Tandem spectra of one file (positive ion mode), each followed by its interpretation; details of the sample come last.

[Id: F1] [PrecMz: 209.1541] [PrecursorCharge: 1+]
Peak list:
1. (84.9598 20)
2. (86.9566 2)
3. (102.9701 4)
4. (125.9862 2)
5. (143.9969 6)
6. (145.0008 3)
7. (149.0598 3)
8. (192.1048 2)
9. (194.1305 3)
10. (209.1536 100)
Best ion formula, uncertain: C13H21O2+. Another ion of the same compound would help confirm this. Retention time: 4.4 min.

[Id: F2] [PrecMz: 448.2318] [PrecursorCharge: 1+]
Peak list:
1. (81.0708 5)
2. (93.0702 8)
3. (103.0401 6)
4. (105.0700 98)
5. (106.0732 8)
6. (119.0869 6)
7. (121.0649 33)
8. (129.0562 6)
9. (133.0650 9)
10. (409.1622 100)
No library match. Formula: undetermined. Low-mass fragments fit 121.0649 C8H9O+, 105.0700 C8H9+, 93.0702 C7H9+, 81.0708 C6H9+. Retention time: 4.4 min.

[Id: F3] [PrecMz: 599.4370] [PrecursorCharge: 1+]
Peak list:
1. (99.0805 5) C6H11O+
2. (101.0961 4) C6H13O+
3. (115.0755 15) C6H11O2+
4. (117.0911 100) C6H13O2+
5. (118.0944 6)
6. (175.1329 30) C9H19O3+
7. (176.1363 3)
8. (233.1749 7) C12H25O4+
9. (447.3469 13)
10. (448.3492 4)
[M+H]+ of C30H62O11; best candidate, uncertain: PPG (10), CC(O)COC(C)COC(C)COC(C)COC(C)COC(C)COC(C)COC(C)COC(C)COC(C)CO. Retention time: 4.4 min.
Structure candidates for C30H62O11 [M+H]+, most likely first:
  0.51 PPG (10), CC(O)COC(C)COC(C)COC(C)COC(C)COC(C)COC(C)COC(C)COC(C)COC(C)CO
  0.09 CC(O)COC(C)COC(C)COC(C)COC(C)COCC(C)OCC(C)OCC(C)OCC(C)OCC(C)O
  0.40 none of these

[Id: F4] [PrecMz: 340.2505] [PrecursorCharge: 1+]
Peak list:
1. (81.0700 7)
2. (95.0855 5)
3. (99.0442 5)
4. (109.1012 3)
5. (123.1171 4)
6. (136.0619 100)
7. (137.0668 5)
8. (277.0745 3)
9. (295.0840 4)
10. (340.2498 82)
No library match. Formula: undetermined. Low-mass fragments fit 95.0855 C7H11+, 81.0700 C6H9+. Retention time: 4.4 min.

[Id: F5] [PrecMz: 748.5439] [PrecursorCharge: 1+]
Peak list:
1. (87.0442 3)
2. (89.0598 54) C4H9O2+
3. (103.0755 3)
4. (115.0765 2)
5. (117.0910 5) C6H13O2+
6. (133.0860 100) C6H13O3+
7. (134.0893 7)
8. (191.1277 15) C9H19O4+
9. (249.1736 2)
10. (447.3457 3)
Best ion formula, uncertain: C36H78NO14+. Retention time: 4.5 min.

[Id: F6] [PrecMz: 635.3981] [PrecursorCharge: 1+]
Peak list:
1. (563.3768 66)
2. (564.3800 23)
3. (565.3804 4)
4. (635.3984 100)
C30H60NaO12+; most likely C30H60O12 as [M+Na]+. No structure assigned. Another ion of the same compound would help confirm this. Retention time: 4.5 min.

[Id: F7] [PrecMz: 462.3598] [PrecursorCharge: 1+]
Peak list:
1. (81.0700 14) C6H9+
2. (89.0598 33)
3. (95.0857 14) C7H11+
4. (109.1025 12)
5. (133.0858 22)
6. (219.1742 22) C15H23O+
7. (266.1749 14) C15H24NO3+
8. (362.2697 45) C22H36NO3+
9. (425.2899 11)
10. (462.3578 100) C28H48NO4+ (precursor)
Best ion formula, uncertain: C28H48NO4+. A better scan would help confirm this. Retention time: 4.5 min.
Structure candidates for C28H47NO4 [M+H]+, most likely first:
  0.06 CC(C)(C)c1cc(CCC(=O)OCCN2C(C)(C)CC(O)CC2(C)C)cc(C(C)(C)C)c1O (in silico)
  0.06 CCCCc1cc(CCC(=O)OCCN2C(C)(C)CC(O)CC2(C)C)cc(CCCC)c1O
  0.03 CC(C)(C)c1cc(CCC(=O)OC2CC(C)(C)N(CCO)C(C)(C)C2)cc(C(C)(C)C)c1O
  0.85 none of these

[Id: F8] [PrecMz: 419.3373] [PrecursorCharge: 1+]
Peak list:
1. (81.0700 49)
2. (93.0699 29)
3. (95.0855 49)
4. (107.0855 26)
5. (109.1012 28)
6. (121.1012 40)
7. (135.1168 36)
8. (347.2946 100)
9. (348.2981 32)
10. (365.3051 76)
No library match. Formula candidates: C23H47O6+ (90% of fragment height). Top candidate: [M+H]+ of C23H46O6. Assuming C23H47O6+: fragment formulas: 365.3051 C23H41O3+, 347.2946 C23H39O2+, 135.1168 C10H15+, 121.1012 C9H13+, 109.1012 C8H13+, 107.0855 C8H11+, 95.0855 C7H11+, 93.0699 C7H9+, 81.0700 C6H9+. Neutral losses: 3 H2O to 365.3051. Retention time: 4.5 min.

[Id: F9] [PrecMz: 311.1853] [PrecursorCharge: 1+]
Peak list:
1. (153.0546 8) C8H9O3+
2. (181.0494 5) C9H9O4+
3. (191.1069 5) C12H15O2+
4. (209.1173 100) C12H17O3+
5. (210.1206 16)
6. (237.1121 82) C13H17O4+
7. (238.1155 13)
8. (255.1224 14) C13H19O5+
9. (293.1740 7) C17H25O4+
10. (311.1869 5) C17H27O5+ (precursor)
C17H27O5+; most likely C17H26O5 as [M+H]+. No structure assigned. Retention time: 4.6 min.

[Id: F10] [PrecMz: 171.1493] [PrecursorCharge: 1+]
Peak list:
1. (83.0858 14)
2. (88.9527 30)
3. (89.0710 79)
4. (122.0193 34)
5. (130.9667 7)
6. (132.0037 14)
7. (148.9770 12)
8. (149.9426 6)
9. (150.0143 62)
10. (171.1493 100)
Best ion formula, uncertain: C9H19N2O+. The call may need more than this one scan. Retention time: 4.6 min.

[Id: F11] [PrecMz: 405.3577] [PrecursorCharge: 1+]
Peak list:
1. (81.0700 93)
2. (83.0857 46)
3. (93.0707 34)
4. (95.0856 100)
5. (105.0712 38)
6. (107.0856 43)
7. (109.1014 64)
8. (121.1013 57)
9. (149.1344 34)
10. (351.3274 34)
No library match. Formula candidates: C23H49O5+ (72% of fragment height). Top candidate: [M+H]+ of C23H48O5. Assuming C23H49O5+: fragment formulas: 351.3274 C23H43O2+, 121.1013 C9H13+, 109.1014 C8H13+, 107.0856 C8H11+, 95.0856 C7H11+, 93.0707 C7H9+, 83.0857 C6H11+, 81.0700 C6H9+. Retention time: 4.6 min.

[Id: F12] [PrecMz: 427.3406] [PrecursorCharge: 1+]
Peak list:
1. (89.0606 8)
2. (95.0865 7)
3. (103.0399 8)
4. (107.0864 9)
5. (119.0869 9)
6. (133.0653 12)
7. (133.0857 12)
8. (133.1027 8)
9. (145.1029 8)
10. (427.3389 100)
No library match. Formula: undetermined. Low-mass fragments fit 107.0864 C8H11+, 89.0606 C4H9O2+. Retention time: 4.6 min.

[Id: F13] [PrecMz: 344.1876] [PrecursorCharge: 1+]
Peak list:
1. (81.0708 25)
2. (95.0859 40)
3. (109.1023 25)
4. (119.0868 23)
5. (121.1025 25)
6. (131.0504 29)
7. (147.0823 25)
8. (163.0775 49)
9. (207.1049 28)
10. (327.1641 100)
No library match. Formula: undetermined. Low-mass fragments fit 95.0859 C7H11+, 81.0708 C6H9+. Retention time: 4.6 min.

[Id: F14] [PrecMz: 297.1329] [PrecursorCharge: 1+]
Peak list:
1. (95.0856 4)
2. (105.0700 3)
3. (107.0856 3)
4. (109.1011 3)
5. (133.0648 100) C9H9O+
6. (134.0682 12)
7. (145.1013 19) C11H13+
8. (204.9332 3)
9. (232.9282 13)
10. (250.9389 9)
C15H21O6+; most likely C15H20O6 as [M+H]+. No structure assigned. Retention time: 4.6 min.

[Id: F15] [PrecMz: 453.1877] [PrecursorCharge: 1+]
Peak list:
1. (95.0855 30) C7H11+
2. (107.0856 24) C8H11+
3. (119.0856 26) C9H11+
4. (121.1026 22)
5. (145.1015 24) C11H13+
6. (187.1483 32) C14H19+
7. (189.1637 26) C14H21+
8. (201.1638 38) C15H21+
9. (205.1587 28) C14H21O+
10. (453.1860 100) C24H30NaO7+ (precursor)
Best ion formula, uncertain: C24H30NaO7+. Another ion of the same compound would help confirm this. Retention time: 4.6 min.

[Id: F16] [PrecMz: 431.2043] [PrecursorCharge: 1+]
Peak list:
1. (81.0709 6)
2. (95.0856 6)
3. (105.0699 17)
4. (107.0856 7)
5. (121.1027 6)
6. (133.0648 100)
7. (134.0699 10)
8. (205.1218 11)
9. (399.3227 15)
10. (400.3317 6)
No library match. Formula: undetermined. Low-mass fragments fit 107.0856 C8H11+, 105.0699 C8H9+, 95.0856 C7H11+. Retention time: 4.6 min.

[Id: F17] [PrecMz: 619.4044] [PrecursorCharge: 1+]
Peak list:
1. (81.0706 1) C6H9+
2. (93.0707 1) C7H9+
3. (95.0863 1) C7H11+
4. (105.0706 1) C8H9+
5. (107.0863 1) C8H11+
6. (121.1022 1) C9H13+
7. (140.0694 1)
8. (147.0455 1)
9. (447.3553 1)
10. (619.4034 100) C30H60NaO11+ (precursor)
C30H60NaO11+; most likely C30H60O11 as [M+Na]+. No structure assigned. Likely class: Organooxygen compounds. Another ion of the same compound would help confirm this. Retention time: 4.6 min.

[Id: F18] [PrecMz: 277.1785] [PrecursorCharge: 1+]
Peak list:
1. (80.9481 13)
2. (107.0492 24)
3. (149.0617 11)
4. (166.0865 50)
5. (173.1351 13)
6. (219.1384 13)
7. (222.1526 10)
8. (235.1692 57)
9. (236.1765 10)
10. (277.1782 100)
Best ion formula, uncertain: C17H25O3+. A better scan would help confirm this. Retention time: 4.6 min.

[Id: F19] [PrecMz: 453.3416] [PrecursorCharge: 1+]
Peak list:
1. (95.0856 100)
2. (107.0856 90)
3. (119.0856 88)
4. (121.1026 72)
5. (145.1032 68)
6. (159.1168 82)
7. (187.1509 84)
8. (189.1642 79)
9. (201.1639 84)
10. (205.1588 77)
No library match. Formula candidates: C27H49O3S+ (86% of fragment height). Low-mass fragments fit 159.1168 C12H15+, 119.0856 C9H11+, 107.0856 C8H11+, 95.0856 C7H11+. Retention time: 4.6 min.

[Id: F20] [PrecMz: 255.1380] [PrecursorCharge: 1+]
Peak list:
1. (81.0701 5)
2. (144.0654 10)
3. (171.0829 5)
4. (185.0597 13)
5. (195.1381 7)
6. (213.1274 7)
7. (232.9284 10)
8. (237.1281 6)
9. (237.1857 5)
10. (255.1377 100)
C17H19O2+; most likely C17H18O2 as [M+H]+. No structure assigned. Retention time: 4.6 min.

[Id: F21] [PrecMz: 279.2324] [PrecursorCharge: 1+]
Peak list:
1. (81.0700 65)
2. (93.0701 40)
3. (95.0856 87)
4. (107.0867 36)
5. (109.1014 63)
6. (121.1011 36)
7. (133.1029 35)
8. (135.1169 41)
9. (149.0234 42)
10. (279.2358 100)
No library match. Formula candidates: C18H31O2+ (51% of fragment height). Assuming C18H31O2+: assigned ions: 135.1169 C10H15+, 121.1011 C9H13+, 109.1014 C8H13+, 95.0856 C7H11+, 93.0701 C7H9+, 81.0700 C6H9+. Retention time: 4.7 min.

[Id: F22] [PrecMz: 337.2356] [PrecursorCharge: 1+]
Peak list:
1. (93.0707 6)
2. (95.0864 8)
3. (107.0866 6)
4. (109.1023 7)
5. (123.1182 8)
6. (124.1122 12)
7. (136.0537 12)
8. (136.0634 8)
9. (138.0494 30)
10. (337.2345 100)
Best ion formula, uncertain: C18H34NaO4+. Retention time: 4.7 min.

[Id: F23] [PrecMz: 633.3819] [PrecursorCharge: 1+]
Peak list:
1. (87.0449 33) C4H7O2+
2. (89.0597 91) C4H9O2+
3. (102.0688 22)
4. (115.0755 57) C6H11O2+
5. (117.0925 23)
6. (133.0860 74) C6H13O3+
7. (177.1146 32)
8. (199.1281 23)
9. (561.3605 58)
10. (633.3849 100) C30H58NaO12+ (precursor)
Best ion formula, uncertain: C30H58NaO12+. Another ion of the same compound would help confirm this. Retention time: 4.7 min.

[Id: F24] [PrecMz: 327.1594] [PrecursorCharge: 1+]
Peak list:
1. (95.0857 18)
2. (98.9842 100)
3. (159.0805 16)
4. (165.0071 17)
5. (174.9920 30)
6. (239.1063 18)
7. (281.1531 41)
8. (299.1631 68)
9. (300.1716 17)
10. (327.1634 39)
Best ion formula, uncertain: C20H23O4+. Retention time: 4.7 min.

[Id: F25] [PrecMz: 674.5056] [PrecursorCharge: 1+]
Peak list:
1. (99.0805 4) C6H11O+
2. (101.0961 4) C6H13O+
3. (115.0754 12) C6H11O2+
4. (117.0910 100) C6H13O2+
5. (118.0943 7)
6. (175.1330 38) C9H19O3+
7. (176.1364 4)
8. (233.1747 13) C12H25O4+
9. (291.2163 3)
10. (447.3467 6)
Likely PPG (11), CC(O)COC(C)COC(C)COC(C)COC(C)COC(C)COC(C)COC(C)COC(C)COC(C)COC(C)CO (C33H68O12, [M+NH4]+). Likely class: Organooxygen compounds. Retention time: 4.7 min.
Structure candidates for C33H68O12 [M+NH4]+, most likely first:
  0.71 PPG (11), CC(O)COC(C)COC(C)COC(C)COC(C)COC(C)COC(C)COC(C)COC(C)COC(C)COC(C)CO
  0.29 none of these

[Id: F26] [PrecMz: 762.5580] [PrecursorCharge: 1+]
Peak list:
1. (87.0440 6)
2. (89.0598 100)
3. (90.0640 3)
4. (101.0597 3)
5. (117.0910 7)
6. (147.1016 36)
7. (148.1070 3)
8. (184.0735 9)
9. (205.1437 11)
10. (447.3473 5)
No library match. Formula: undetermined. Low-mass fragments fit 89.0598 C4H9O2+, 87.0440 C4H7O2+. Retention time: 4.7 min.

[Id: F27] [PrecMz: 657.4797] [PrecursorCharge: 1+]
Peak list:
1. (89.0598 6) C4H9O2+ (piece *COC(C)CO)
2. (99.0805 5) C6H11O+
3. (115.0754 15) C6H11O2+
4. (117.0911 100) C6H13O2+
5. (118.0943 7)
6. (133.0861 5) C6H13O3+
7. (175.1330 27) C9H19O3+
8. (233.1749 8) C12H25O4+
9. (447.3468 13)
10. (448.3508 4)
Likely PPG (11), CC(O)COC(C)COC(C)COC(C)COC(C)COC(C)COC(C)COC(C)COC(C)COC(C)COC(C)CO (C33H68O12, [M+H]+). Retention time: 4.7 min.
Structure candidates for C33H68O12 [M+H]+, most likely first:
  0.88 PPG (11), CC(O)COC(C)COC(C)COC(C)COC(C)COC(C)COC(C)COC(C)COC(C)COC(C)COC(C)CO
  0.12 none of these

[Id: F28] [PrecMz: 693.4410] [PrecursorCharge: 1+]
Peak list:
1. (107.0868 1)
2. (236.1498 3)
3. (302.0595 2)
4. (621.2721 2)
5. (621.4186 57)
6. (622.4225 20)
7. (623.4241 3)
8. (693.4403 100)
C33H66NaO13+; most likely C33H66O13 as [M+Na]+. No structure assigned. Another ion of the same compound would help confirm this. Retention time: 4.8 min.

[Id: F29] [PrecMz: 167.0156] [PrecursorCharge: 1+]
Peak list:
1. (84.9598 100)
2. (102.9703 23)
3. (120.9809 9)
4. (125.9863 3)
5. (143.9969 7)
Reads as inorganic or metal-containing ion. Retention time: 4.8 min.

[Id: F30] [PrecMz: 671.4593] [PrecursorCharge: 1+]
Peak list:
1. (95.0867 3)
2. (97.0658 4)
3. (103.0754 18) C5H11O2+
4. (115.0755 18) C6H11O2+
5. (117.0912 13) C6H13O2+
6. (131.0704 100) C6H11O3+
7. (132.0738 7)
8. (175.1355 4)
9. (189.1147 3)
10. (447.3480 8)
Best ion formula, uncertain: C33H67O13+. Another ion of the same compound would help confirm this. Retention time: 4.8 min.

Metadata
Source: Zea mays
Mass spectrometer: Q-Exactive
Preparation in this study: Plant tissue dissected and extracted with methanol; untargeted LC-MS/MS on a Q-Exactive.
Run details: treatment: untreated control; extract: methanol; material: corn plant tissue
Project: Corn-Bacillus Interaction V
